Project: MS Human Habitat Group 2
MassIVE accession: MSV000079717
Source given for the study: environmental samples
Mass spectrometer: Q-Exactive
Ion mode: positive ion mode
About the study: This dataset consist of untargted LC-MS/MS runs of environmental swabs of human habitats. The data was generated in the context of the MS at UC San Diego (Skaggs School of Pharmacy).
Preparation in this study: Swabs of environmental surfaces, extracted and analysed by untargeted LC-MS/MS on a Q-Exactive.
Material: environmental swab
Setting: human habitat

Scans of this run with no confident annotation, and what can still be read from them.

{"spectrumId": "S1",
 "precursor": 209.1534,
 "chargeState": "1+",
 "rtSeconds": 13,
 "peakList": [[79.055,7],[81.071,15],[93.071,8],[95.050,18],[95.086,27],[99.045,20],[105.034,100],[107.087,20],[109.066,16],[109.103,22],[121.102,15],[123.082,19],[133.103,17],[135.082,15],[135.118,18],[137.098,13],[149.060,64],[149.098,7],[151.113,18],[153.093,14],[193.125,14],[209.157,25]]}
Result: Composition C13H21O2+; not identified further. A better scan would help confirm this. Confidence 0.98.
Chance of each structure for C13H20O2 [M+H]+: CC(=O)C=CC12OC1(C)CCCC2(C)C: 29% | hydroxy-beta-ionone, CC(=O)C=CC1=C(C)CC(O)CC1(C)C: 6% | CC1=CC(=O)CC(C)(C)C1C=CC(C)O: 3% | other: 62%
Fragment ions: 209.157 C13H21O2+ precursor | 153.093 C9H13O2+ | 151.113 C10H15O+ | 149.098 C10H13O+ | 135.118 C10H15+ | 135.082 C9H11O+ | 133.103 C10H13+ | 123.082 C8H11O+ | 121.102 C9H13+ | 109.103 C8H13+ | 109.066 C7H9O+ | 107.087 C8H11+ | 105.034 C7H5O+ | 99.045 C5H7O2+ | 95.086 C7H11+ | 95.050 C6H7O+ | 93.071 C7H9+ | 81.071 C6H9+ | 79.055 C6H7+

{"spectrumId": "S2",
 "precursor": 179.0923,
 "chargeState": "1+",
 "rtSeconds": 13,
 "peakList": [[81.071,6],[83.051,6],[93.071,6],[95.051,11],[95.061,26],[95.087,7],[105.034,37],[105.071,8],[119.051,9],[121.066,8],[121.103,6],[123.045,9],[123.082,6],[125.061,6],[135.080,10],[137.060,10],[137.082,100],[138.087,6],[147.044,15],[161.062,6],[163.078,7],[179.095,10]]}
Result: Best ion formula, uncertain: C8H11N4O+. A better scan would help confirm this. Confidence 0.78.
Fragment ions: 179.095 C8H11N4O+ precursor | 147.044 C7H5N3O+• | 137.082 C6H9N4+ | 95.061 C5H7N2+

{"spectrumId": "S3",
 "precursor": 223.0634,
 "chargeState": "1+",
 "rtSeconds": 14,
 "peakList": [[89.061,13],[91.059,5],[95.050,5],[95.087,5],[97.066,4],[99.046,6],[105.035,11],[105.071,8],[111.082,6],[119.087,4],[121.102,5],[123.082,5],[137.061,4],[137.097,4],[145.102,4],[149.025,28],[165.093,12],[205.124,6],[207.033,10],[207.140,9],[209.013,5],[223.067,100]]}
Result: Small ions: 105.071 C8H9+, 95.050 C6H7O+. No confident formula. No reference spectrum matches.

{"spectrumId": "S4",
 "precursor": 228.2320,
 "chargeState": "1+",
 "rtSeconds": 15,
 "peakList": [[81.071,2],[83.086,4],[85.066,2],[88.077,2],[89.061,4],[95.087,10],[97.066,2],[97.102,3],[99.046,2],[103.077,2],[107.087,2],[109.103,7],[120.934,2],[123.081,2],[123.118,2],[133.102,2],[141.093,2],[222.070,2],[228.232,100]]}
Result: Best ion formula, uncertain: C14H30NO+.

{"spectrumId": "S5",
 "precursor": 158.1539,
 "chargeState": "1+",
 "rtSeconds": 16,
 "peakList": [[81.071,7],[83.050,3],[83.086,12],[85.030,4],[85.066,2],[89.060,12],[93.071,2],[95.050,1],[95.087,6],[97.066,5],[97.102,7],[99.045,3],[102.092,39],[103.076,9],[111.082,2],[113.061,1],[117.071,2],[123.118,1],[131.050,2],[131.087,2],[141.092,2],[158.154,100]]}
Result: C9H20NO+; most likely C9H19NO as [M+H]+. No structure assigned. Confidence 0.85.
Fragment ions: 158.154 C9H20NO+ precursor | 102.092 C5H12NO+ | 97.102 C7H13+ | 95.087 C7H11+ | 85.066 C5H9O+ | 83.086 C6H11+ | 83.050 C5H7O+ | 81.071 C6H9+

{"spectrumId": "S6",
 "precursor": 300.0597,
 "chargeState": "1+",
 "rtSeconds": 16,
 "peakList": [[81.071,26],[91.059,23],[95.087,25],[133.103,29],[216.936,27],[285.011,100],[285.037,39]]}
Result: Reads as siloxane background ion. Confidence 0.95.

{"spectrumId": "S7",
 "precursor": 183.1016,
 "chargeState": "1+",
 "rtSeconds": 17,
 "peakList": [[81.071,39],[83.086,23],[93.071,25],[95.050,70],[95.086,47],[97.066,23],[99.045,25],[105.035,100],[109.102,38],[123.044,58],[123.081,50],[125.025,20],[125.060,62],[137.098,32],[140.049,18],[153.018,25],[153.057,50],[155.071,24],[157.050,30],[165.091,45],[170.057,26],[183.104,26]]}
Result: C10H15O3+; most likely C10H14O3 as [M+H]+. No structure assigned. Confidence 0.84.
Fragment ions: 183.104 C10H15O3+ precursor | 165.091 C10H13O2+ | 155.071 C8H11O3+ | 125.060 C7H9O2+ | 123.081 C8H11O+ | 123.044 C7H7O2+ | 109.102 C8H13+ | 99.045 C5H7O2+ | 95.086 C7H11+ | 95.050 C6H7O+ | 83.086 C6H11+ | 81.071 C6H9+

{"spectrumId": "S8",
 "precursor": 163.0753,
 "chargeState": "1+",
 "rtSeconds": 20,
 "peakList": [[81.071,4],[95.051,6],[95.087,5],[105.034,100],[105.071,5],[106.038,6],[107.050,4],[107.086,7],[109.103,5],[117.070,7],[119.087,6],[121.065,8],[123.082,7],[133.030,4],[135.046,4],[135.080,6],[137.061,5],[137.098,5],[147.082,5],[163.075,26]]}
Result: Composition C10H11O2+; not identified further. A better scan would help confirm this. Confidence 0.97.
Chance of each structure for C10H10O2 [M+H]+: Benzoylacetone, CC(=O)CC(=O)c1ccccc1: 24% | Allyl benzoate, C=CCOC(=O)c1ccccc1: 6% | other: 70%
Fragment ions: 163.075 C10H11O2+ precursor | 135.080 C9H11O+ | 121.065 C8H9O+ | 117.070 C9H9+ | 107.086 C8H11+ | 105.034 C7H5O+

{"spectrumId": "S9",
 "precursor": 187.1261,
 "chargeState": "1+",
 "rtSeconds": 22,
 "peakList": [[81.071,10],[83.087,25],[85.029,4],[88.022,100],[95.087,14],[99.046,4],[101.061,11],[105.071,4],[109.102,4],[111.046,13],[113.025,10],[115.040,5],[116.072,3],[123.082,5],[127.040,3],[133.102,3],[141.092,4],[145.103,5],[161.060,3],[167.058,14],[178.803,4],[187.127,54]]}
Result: C9H19N2S+; most likely C9H18N2S as [M+H]+. No structure assigned. A better scan would help confirm this. Confidence 0.87.
Chance of each structure for C9H18N2S [M+H]+: 3-cyclohexyl-1,1-dimethylthiourea, CN(C)C(=S)NC1CCCCC1: 23% | other: 77%
Fragment ions: 187.127 C9H19N2S+ precursor | 88.022 C3H6NS+ | 81.071 C6H9+

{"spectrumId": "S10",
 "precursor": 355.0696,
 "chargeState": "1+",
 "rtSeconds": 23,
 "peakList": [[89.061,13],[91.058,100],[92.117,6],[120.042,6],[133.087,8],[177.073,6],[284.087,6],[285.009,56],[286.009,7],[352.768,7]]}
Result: Reads as siloxane background ion. A better scan would help confirm this. Confidence 0.93.

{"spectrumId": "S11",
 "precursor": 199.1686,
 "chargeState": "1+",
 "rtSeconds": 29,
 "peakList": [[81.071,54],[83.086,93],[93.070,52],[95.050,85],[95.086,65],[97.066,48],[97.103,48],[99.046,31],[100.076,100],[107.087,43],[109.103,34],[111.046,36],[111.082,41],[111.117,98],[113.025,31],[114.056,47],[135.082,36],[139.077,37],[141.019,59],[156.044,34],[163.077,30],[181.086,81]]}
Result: Composition C12H23O2+; not identified further.

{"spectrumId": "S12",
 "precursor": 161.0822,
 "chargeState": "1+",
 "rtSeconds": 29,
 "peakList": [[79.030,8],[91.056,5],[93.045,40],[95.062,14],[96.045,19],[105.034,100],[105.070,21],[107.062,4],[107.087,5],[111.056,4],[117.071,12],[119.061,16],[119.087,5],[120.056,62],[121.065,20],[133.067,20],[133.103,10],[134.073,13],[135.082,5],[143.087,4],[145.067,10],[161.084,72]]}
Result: Composition C8H9N4+; not identified further.

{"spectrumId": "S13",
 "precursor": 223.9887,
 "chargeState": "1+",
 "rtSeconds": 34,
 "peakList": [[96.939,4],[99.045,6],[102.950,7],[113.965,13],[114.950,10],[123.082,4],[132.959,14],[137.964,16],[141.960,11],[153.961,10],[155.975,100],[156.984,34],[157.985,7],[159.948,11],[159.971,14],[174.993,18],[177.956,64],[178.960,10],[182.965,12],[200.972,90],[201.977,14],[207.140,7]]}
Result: Reads as inorganic or metal-containing ion. Confidence 0.80.

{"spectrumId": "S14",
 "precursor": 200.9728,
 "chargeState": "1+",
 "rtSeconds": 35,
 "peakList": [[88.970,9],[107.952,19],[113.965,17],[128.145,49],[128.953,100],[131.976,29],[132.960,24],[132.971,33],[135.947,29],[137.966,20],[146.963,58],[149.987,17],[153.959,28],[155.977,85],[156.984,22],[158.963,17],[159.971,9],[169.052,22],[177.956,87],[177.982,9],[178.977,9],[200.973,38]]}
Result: Mass differences fit C2H2O to 158.963, CO2 to 156.984. No confident formula. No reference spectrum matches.

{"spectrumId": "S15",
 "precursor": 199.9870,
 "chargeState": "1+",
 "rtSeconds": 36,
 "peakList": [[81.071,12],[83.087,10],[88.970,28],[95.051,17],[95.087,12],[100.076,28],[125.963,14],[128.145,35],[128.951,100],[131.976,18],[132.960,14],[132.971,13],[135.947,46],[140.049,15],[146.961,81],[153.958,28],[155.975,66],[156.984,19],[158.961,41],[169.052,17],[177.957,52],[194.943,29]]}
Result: Reads as inorganic or metal-containing ion. Confidence 0.80.

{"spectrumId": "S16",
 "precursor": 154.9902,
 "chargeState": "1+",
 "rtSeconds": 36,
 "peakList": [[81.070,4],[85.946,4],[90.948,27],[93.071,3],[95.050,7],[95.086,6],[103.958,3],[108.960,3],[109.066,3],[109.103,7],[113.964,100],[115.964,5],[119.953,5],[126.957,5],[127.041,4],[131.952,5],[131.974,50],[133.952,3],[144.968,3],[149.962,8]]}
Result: Reads as inorganic or metal-containing ion. Confidence 0.80.

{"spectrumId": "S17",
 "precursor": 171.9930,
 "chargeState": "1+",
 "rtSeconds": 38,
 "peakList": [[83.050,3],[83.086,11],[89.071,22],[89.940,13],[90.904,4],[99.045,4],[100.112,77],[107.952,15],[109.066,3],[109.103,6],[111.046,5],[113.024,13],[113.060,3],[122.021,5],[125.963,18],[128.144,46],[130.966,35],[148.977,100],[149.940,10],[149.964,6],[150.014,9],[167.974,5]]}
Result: Reads as inorganic or metal-containing ion. Confidence 0.80.

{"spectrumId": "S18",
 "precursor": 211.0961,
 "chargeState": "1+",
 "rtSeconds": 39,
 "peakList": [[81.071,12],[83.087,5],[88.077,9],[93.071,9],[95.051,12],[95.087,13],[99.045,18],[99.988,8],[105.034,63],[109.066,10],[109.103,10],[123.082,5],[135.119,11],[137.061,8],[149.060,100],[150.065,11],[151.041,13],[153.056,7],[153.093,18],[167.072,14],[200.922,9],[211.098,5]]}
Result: Tentatively 2-(2-Hydroxyethoxy)ethyl benzoate, O=C(OCCOCCO)c1ccccc1 or a related isomer (C11H14O4, [M+H]+). Class: Benzene and substituted derivatives. Confidence 0.52.
Chance of each structure for C11H14O4 [M+H]+: 2-(2-Hydroxyethoxy)ethyl benzoate, O=C(OCCOCCO)c1ccccc1: 42% | other: 58%
Fragment ions: 211.098 C11H15O4+ precursor | 153.056 C8H9O3+ | 149.060 C9H9O2+ | 137.061 C8H9O2+ | 105.034 C7H5O+ | 99.045 C5H7O2+ | 83.087 C6H11+ | 81.071 C6H9+

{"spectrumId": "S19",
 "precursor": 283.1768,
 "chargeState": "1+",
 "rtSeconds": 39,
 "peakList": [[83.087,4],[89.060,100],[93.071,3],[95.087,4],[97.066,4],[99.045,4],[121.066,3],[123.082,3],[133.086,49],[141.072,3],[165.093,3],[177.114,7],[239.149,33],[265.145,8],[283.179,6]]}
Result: Likely Hexaethylene glycol, OCCOCCOCCOCCOCCOCCO (C12H26O7, [M+H]+). Class: Organooxygen compounds. Confidence 0.81.
Chance of each structure for C12H26O7 [M+H]+: Hexaethylene glycol, OCCOCCOCCOCCOCCOCCO: 81% | other: 19%
Fragment ions: 283.179 C12H27O7+ precursor | 239.149 C10H23O6+ | 133.086 C6H13O3+ (piece *CCOCCOCCO) | 99.045 C5H7O2+ | 95.087 C7H11+ | 89.060 C4H9O2+ (piece *CCOCCO)

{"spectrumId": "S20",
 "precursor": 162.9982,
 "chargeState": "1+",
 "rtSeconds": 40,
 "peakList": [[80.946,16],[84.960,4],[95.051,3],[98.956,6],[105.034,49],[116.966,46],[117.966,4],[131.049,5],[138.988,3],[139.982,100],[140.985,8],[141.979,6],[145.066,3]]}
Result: Reads as inorganic or metal-containing ion. Confidence 0.80.

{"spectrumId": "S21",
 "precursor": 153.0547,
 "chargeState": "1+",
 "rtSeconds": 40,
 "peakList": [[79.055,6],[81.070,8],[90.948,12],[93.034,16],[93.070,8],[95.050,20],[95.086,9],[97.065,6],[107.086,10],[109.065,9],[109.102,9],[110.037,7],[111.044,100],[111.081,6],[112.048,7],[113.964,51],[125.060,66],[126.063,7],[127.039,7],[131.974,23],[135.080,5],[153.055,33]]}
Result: Tentatively Vanillin, COc1cc(C=O)ccc1O or a related isomer (C8H8O3, [M+H]+). Confidence 0.54.
Chance of each structure for C8H8O3 [M+H]+: Vanillin, COc1cc(C=O)ccc1O: 20% | Ortho-Vanillin, COc1cccc(C=O)c1O: 4% | other: 76%
Fragment ions: 153.055 C8H9O3+ precursor | 127.039 C6H7O3+ | 125.060 C7H9O2+ | 111.044 C6H7O2+ | 109.065 C7H9O+ | 97.065 C6H9O+ | 95.050 C6H7O+ | 93.034 C6H5O+ | 81.070 C6H9+ | 79.055 C6H7+

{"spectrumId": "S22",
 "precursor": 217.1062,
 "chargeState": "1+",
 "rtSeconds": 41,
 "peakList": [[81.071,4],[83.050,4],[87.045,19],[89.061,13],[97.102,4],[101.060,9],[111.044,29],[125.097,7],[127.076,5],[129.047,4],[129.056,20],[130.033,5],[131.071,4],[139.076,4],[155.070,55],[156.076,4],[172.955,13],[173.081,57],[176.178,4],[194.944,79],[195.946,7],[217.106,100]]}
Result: Small ions: 127.076 C7H11O2+, 111.044 C6H7O2+, 101.060 C5H9O2+, 89.061 C4H9O2+. Often a marker: 89.061 (polyethylene glycol unit); isomers are possible. No confident formula. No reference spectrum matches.
